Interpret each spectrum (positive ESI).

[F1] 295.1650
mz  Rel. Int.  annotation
70.0674  10.8
84.0809  7.9  C5H10N+
86.0969  89.7  C5H12N+
91.0546  3.6
110.0715  44.3
116.0738  3.4
119.0483  18.9  C8H7O+
120.0812  15.6  C8H10N+
123.0444  16.2  C7H7O2+
127.0867  5.3  C6H11N2O+
129.1022  10.6  C6H13N2O+
136.0759  100.0  C8H10NO+
137.0803  11.8
147.0419  8.8  C4H7N2O4+
165.0543  48.5  C9H9O3+
166.0590  7.8
182.0813  21.3  C9H12NO3+
274.1332  4.2
-> Tentatively H-Leu-Tyr-OH, CC(C)CC(N)C(=O)NC(Cc1ccc(O)cc1)C(=O)O or a related isomer (C15H22N2O4, [M+H]+). Likely class: Carboxylic acids and derivatives. RT 2.4 min.
Ranked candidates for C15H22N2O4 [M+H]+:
  H-Leu-Tyr-OH, CC(C)CC(N)C(=O)NC(Cc1ccc(O)cc1)C(=O)O, p=56%
  Ile-Tyr, CCC(C)C(N)C(=O)NC(Cc1ccc(O)cc1)C(=O)O, p=9%
  something else, p=35%

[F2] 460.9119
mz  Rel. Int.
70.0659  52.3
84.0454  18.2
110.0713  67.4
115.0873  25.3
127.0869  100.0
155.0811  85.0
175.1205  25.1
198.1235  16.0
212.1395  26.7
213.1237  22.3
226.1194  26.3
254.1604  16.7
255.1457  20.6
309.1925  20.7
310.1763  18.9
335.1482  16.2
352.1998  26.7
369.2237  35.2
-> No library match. Formula: undetermined. Low-mass fragments fit 115.0873 C5H11N2O+, 84.0454 C4H6NO+, 70.0659 C4H8N+. RT 2.4 min.

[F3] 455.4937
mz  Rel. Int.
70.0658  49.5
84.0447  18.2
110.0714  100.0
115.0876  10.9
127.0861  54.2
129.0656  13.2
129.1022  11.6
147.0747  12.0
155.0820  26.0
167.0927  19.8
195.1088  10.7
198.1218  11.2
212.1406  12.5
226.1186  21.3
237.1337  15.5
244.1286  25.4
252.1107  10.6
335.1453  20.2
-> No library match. Formula: undetermined. Low-mass fragments fit 115.0876 C5H11N2O+, 84.0447 C4H6NO+, 70.0658 C4H8N+. RT 2.4 min.

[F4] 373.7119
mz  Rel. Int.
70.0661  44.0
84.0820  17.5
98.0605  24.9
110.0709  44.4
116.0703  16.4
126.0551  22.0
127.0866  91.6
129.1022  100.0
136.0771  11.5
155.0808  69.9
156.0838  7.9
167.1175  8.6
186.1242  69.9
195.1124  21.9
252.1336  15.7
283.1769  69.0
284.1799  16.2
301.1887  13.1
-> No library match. Formula: undetermined. Low-mass fragments fit 116.0703 C5H10NO2+, 84.0820 C5H10N+, 70.0661 C4H8N+. RT 2.4 min.

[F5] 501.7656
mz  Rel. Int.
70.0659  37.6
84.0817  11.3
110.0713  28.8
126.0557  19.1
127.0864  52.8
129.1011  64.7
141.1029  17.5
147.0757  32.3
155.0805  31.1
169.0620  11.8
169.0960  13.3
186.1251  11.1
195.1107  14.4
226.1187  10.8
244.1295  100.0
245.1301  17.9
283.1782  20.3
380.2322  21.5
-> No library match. Formula: undetermined. Low-mass fragments fit 147.0757 C5H11N2O3+, 84.0817 C5H10N+, 70.0659 C4H8N+. RT 2.4 min.

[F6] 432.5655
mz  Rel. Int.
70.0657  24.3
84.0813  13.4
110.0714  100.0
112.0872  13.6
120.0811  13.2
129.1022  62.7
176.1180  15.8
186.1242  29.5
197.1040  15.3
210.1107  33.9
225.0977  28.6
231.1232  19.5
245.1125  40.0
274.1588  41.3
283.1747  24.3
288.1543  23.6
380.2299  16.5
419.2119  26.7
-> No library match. Formula: undetermined. Low-mass fragments fit 84.0813 C5H10N+, 70.0657 C4H8N+. RT 2.5 min.

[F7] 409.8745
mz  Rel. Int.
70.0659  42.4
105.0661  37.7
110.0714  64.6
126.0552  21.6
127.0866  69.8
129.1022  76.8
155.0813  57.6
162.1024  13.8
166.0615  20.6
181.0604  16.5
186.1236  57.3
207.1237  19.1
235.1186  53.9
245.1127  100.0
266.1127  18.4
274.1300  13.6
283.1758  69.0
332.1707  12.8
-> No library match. Formula: undetermined. Low-mass fragments fit 70.0659 C4H8N+. RT 2.5 min.

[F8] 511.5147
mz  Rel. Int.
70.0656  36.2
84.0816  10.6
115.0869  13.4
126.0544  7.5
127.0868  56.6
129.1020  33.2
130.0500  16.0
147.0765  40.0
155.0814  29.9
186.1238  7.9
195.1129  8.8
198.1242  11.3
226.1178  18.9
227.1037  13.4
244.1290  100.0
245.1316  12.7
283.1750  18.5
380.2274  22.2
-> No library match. Formula: undetermined. Low-mass fragments fit 115.0869 C5H11N2O+, 84.0816 C5H10N+, 70.0656 C4H8N+. RT 2.5 min.

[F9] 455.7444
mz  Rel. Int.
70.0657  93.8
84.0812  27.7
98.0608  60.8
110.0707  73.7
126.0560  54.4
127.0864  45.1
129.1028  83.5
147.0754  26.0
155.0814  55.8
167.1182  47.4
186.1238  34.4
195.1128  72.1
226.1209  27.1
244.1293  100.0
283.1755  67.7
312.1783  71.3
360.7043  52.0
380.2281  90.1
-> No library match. Formula: undetermined. Low-mass fragments fit 84.0812 C5H10N+, 70.0657 C4H8N+. RT 2.5 min.

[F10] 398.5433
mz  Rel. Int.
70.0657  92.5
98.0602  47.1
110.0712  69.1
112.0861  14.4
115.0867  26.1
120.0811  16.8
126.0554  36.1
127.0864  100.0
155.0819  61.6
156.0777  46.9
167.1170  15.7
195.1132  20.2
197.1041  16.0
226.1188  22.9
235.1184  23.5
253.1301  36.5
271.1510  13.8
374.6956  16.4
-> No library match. Formula: undetermined. Low-mass fragments fit 115.0867 C5H11N2O+, 70.0657 C4H8N+. RT 2.5 min.

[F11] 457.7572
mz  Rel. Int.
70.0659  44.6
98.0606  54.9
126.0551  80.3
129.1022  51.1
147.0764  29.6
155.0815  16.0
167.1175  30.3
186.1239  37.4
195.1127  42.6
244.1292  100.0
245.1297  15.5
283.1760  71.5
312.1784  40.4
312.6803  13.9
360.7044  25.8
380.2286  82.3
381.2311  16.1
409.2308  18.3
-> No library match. Formula: undetermined. Low-mass fragments fit 70.0659 C4H8N+. RT 2.5 min.

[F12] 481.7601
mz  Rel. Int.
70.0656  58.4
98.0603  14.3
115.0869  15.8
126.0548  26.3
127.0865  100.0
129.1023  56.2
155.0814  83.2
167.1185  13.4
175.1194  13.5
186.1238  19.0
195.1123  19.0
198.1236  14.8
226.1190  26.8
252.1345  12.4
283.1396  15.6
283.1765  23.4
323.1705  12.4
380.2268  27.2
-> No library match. Formula: undetermined. Low-mass fragments fit 115.0869 C5H11N2O+, 70.0656 C4H8N+. RT 2.5 min.

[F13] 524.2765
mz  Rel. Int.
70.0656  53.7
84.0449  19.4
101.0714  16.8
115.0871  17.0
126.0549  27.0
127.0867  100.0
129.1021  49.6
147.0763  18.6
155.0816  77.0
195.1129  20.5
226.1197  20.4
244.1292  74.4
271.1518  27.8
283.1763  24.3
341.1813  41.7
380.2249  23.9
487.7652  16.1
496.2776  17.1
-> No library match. Formula: undetermined. Low-mass fragments fit 115.0871 C5H11N2O+, 101.0714 C4H9N2O+, 84.0449 C4H6NO+, 70.0656 C4H8N+. RT 2.5 min.

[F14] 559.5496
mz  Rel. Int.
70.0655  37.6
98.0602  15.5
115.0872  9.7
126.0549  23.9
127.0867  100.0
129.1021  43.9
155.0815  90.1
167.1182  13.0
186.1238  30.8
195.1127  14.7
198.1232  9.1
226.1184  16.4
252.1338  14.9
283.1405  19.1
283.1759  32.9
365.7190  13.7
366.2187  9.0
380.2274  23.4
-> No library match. Formula: undetermined. Low-mass fragments fit 115.0872 C5H11N2O+, 70.0655 C4H8N+. RT 2.5 min.

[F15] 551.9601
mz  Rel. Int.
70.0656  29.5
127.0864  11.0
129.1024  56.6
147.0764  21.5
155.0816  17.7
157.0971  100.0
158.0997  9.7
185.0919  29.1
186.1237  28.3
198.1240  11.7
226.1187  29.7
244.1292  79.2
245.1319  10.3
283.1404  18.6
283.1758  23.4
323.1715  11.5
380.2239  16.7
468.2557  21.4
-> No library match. Formula: undetermined. Low-mass fragments fit 70.0656 C4H8N+. RT 2.5 min.

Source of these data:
Organism: Homo sapiens
Mass spectrometer: maXis
Extract: methanol
Time: time point 7
Material: saliva
Dataset: SEED - Saliva Metabolomics
